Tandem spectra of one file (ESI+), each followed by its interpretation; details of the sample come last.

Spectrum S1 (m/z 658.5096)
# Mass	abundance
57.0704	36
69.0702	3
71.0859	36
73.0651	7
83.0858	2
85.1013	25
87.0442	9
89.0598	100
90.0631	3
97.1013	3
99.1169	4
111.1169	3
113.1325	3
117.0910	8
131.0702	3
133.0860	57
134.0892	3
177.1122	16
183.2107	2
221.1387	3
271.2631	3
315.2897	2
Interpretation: [M+NH4]+ of C33H68O11; a weak lead is C13-Alcohol-10-ethoxylate, CCCCCCCCCCCCCOCCOCCOCCOCCOCCOCCOCCOCCOCCOCCO or something close to it. Likely class: Organooxygen compounds. (p = 0.53). It comes off at 4.7 min.
Ranked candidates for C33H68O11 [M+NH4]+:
  C13-Alcohol-10-ethoxylate, CCCCCCCCCCCCCOCCOCCOCCOCCOCCOCCOCCOCCOCCOCCO 38%
  CC(C)CCCCCCCCCCOCCOCCOCCOCCOCCOCCOCCOCCOCCOCCO 4%
  none of these 58%

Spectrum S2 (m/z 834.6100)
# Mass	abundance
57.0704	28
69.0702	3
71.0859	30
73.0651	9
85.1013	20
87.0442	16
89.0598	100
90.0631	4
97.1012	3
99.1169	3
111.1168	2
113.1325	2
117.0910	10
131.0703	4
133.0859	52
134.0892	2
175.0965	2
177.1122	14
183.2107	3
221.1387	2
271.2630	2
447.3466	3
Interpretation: Best ion formula, uncertain: C41H88NO15+. Another ion of the same compound would help confirm this. (p = 0.61). It comes off at 4.7 min.

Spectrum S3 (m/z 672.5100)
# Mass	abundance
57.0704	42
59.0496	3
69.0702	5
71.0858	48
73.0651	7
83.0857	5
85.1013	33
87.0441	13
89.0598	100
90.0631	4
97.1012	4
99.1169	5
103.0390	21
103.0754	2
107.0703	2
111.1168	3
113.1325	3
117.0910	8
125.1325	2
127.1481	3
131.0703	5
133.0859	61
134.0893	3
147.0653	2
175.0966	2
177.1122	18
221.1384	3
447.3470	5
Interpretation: Small ions: 89.0598 C4H9O2+, 71.0858 C5H11+, 57.0704 C4H9+. It comes off at 4.7 min.

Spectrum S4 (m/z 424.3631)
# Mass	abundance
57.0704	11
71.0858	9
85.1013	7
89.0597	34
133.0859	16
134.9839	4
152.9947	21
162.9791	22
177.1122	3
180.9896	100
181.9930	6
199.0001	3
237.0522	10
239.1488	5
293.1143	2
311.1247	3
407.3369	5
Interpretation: Fragments: 85.1013 C6H13+, 71.0858 C5H11+, 57.0704 C4H9+. Best ion formula, uncertain: C22H50NO6+. Some main peaks are unassigned, so the spectrum may be mixed. It comes off at 4.7 min.

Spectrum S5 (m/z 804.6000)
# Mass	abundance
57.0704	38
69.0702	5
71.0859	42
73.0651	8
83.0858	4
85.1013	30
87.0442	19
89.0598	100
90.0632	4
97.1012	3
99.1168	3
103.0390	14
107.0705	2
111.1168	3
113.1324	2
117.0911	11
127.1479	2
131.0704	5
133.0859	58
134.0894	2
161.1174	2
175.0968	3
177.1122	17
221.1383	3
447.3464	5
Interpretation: Peaks explained: 133.0859 C6H13O3+, 89.0598 C4H9O2+. [M+NH4]+ of C40H82O14; a weak lead is CCCCCCCCCCCCCCOCCOCCOCCOCCOCCOCCOCCOCCOCCOCCOCCOCCOCCO or something close to it. Likely class: Organooxygen compounds. (p = 0.52). It comes off at 4.7 min.
Ranked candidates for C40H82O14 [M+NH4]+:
  CCCCCCCCCCCCCCOCCOCCOCCOCCOCCOCCOCCOCCOCCOCCOCCOCCOCCO 52%
  none of these 48%

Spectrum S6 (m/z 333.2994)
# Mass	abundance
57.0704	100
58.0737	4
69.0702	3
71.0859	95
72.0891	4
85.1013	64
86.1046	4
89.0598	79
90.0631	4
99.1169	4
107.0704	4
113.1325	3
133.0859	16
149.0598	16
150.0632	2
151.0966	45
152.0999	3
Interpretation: Peaks explained: 151.0966 C6H15O4+, 99.1169 C7H15+, 85.1013 C6H13+, 71.0859 C5H11+, 57.0704 C4H9+. [M+H]+ of C19H40O4; a weak lead is 2-[2-(2-tridecoxyethoxy)ethoxy]ethanol, CCCCCCCCCCCCCOCCOCCOCCO or something close to it. Likely class: Organooxygen compounds. (p = 0.65). It comes off at 4.6 min.
Ranked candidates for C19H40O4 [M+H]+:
  2-[2-(2-tridecoxyethoxy)ethoxy]ethanol, CCCCCCCCCCCCCOCCOCCOCCO 65%
  2-[2-[2-(11-methyldodecoxy)ethoxy]ethoxy]ethanol, CC(C)CCCCCCCCCCOCCOCCOCCO 4%
  none of these 31%

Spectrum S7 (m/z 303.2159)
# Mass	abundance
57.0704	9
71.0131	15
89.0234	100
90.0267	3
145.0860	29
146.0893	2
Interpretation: Main product ions: 145.0860 C7H13O3+, 89.0234 C3H5O3+, 71.0131 C3H3O2+, 57.0704 C4H9+. [M+H]+ of C16H30O5; best candidate, uncertain: dibutyl 2-butoxybutanedioate, CCCCOC(=O)CC(OCCCC)C(=O)OCCCC. (p = 0.60). It comes off at 4.7 min.
Ranked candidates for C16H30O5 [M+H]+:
  dibutyl 2-butoxybutanedioate, CCCCOC(=O)CC(OCCCC)C(=O)OCCCC 60%
  bis(2-methylpropyl) 2-(2-methylpropoxy)butanedioate, CC(C)COC(=O)CC(OCC(C)C)C(=O)OCC(C)C 9%
  none of these 31%

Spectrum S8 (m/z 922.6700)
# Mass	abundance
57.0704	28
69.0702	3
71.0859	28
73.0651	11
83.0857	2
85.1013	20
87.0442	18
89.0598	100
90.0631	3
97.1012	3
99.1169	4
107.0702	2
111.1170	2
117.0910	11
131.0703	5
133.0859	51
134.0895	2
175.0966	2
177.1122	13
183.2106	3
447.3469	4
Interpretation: [M+NH4]+ of C45H92O17; a weak lead is CCCCCCCCCCCCCOCCOCCOCCOCCOCCOCCOCCOCCOCCOCCOCCOCCOCCOCCOCCOCCO or something close to it. A better scan would help confirm this. (p = 0.50). It comes off at 4.7 min.
Ranked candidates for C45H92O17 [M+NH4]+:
  CCCCCCCCCCCCCOCCOCCOCCOCCOCCOCCOCCOCCOCCOCCOCCOCCOCCOCCOCCOCCO 27%
  CC(C)CCCCCCCCCCOCCOCCOCCOCCOCCOCCOCCOCCOCCOCCOCCOCCOCCOCCOCCOCCO 7%
  none of these 66%

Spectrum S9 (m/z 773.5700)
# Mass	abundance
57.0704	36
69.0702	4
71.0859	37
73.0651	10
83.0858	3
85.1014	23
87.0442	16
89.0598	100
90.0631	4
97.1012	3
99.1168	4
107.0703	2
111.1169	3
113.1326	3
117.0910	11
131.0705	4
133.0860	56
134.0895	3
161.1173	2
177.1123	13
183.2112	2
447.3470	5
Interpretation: Small ions: 89.0598 C4H9O2+, 71.0859 C5H11+, 57.0704 C4H9+. It comes off at 4.6 min.

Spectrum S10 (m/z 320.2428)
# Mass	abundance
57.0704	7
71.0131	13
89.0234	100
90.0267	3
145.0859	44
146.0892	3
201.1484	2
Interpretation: [M+NH4]+ of C16H30O5; best candidate, uncertain: dibutyl 2-butoxybutanedioate, CCCCOC(=O)CC(OCCCC)C(=O)OCCCC. (p = 0.55). It comes off at 4.7 min.
Ranked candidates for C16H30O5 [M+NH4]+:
  dibutyl 2-butoxybutanedioate, CCCCOC(=O)CC(OCCCC)C(=O)OCCCC 55%
  bis(2-methylpropyl) 2-(2-methylpropoxy)butanedioate, CC(C)COC(=O)CC(OCC(C)C)C(=O)OCC(C)C 15%
  bis(2-methylpropyl) 2-butoxybutanedioate, CCCCOC(CC(=O)OCC(C)C)C(=O)OCC(C)C 4%
  none of these 26%

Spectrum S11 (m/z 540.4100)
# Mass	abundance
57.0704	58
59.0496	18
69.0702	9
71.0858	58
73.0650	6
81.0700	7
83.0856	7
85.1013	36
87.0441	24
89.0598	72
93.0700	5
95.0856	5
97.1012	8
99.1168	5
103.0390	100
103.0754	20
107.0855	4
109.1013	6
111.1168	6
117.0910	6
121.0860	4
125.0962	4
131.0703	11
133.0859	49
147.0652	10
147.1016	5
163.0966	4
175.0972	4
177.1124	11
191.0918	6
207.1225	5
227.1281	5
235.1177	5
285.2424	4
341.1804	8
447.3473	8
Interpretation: [M+NH4]+ of C27H54O9; a weak lead is CCCCCCCCCCCCCOCCOCCOCCOCCOCCOCCOCC(=O)O or something close to it. Likely class: Carboxylic acids and derivatives. (p = 0.67). It comes off at 4.7 min.
Ranked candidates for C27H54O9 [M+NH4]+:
  CCCCCCCCCCCCCOCCOCCOCCOCCOCCOCCOCC(=O)O 67%
  none of these 33%

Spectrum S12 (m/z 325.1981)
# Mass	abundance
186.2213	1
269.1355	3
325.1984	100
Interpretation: Best ion formula, uncertain: C16H30NaO5+. A better scan would help confirm this. (p = 0.87). It comes off at 4.7 min.

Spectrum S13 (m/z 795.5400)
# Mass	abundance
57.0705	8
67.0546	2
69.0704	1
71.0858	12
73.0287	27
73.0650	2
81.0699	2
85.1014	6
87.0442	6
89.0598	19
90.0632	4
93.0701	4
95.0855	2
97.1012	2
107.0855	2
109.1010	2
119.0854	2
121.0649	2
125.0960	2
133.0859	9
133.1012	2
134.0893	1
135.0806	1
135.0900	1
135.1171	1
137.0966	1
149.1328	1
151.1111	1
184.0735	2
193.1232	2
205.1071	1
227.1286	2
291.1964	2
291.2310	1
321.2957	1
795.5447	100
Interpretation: Ion C39H80NaO14+, likely [M+Na]+ of C39H80O14; structure open. Likely class: Organooxygen compounds. Another ion of the same compound would help confirm this. (p = 0.79). It comes off at 4.7 min.

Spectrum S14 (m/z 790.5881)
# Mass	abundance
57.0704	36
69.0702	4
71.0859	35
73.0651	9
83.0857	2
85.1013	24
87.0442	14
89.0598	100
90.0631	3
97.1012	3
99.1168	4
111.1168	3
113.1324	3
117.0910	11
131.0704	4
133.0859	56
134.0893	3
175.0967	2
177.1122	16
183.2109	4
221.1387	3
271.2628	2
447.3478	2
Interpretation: Fragment formulas: 133.0859 C6H13O3+, 89.0598 C4H9O2+. Ion C39H84NO14+, likely [M+NH4]+ of C39H80O14; structure open. Likely class: Organooxygen compounds. (p = 0.90). It comes off at 4.6 min.
Ranked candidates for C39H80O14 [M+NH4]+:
  CCCCCCCCCCCCCOCCOCCOCCOCCOCCOCCOCCOCCOCCOCCOCCOCCOCCO 26%
  CC(C)CCCCCCCCCCOCCOCCOCCOCCOCCOCCOCCOCCOCCOCCOCCOCCOCCO 5%
  none of these 69%

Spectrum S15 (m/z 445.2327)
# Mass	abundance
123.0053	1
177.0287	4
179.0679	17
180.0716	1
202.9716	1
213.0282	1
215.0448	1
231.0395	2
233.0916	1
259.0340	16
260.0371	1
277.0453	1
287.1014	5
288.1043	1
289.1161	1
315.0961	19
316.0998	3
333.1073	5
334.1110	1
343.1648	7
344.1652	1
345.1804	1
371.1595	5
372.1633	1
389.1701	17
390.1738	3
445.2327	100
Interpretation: Peaks explained: 389.1701 C16H31NaO7P+, 371.1595 C16H29NaO6P+, 333.1073 C12H23NaO7P+, 315.0961 C12H21NaO6P+, 259.0340 C8H13NaO6P+, 179.0679 C8H12NaO3+. [M+Na]+ of C20H39O7P; best candidate, uncertain: dibutyl 2-dibutoxyphosphorylbutanedioate, CCCCOC(=O)CC(C(=O)OCCCC)P(=O)(OCCCC)OCCCC. Likely class: Organic phosphonic acids and derivatives. (p = 0.54). It comes off at 4.7 min.
Ranked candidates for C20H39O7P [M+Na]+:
  dibutyl 2-dibutoxyphosphorylbutanedioate, CCCCOC(=O)CC(C(=O)OCCCC)P(=O)(OCCCC)OCCCC 54%
  CC(C)COC(=O)CC(C(=O)OCC(C)C)P(=O)(OCC(C)C)OCC(C)C (in silico) 6%
  none of these 40%

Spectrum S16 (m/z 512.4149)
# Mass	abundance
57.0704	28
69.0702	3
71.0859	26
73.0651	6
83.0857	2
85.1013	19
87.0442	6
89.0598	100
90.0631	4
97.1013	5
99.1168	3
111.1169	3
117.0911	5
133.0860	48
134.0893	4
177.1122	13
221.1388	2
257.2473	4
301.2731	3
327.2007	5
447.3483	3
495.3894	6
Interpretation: Peaks explained: 133.0860 C6H13O3+, 89.0598 C4H9O2+. [M+NH4]+ of C26H54O8; a weak lead is Dodecylheptaglycol, CCCCCCCCCCCCOCCOCCOCCOCCOCCOCCOCCO or something close to it. Likely class: Organooxygen compounds. (p = 0.54). It comes off at 4.7 min.
Ranked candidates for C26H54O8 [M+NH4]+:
  Dodecylheptaglycol, CCCCCCCCCCCCOCCOCCOCCOCCOCCOCCOCCO 54%
  none of these 46%

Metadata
Source: Homo sapiens
Instrument: Q Exactive
Study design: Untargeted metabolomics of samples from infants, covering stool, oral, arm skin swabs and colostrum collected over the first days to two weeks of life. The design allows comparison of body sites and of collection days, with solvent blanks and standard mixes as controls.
Sample metadata: extract: ethanol-water (9:1); material: arm skin swab; time: day 6; method: C18 reverse phase, positive ESI, Q Exactive
Keywords: SEED, untargeted metabolomics, fecal
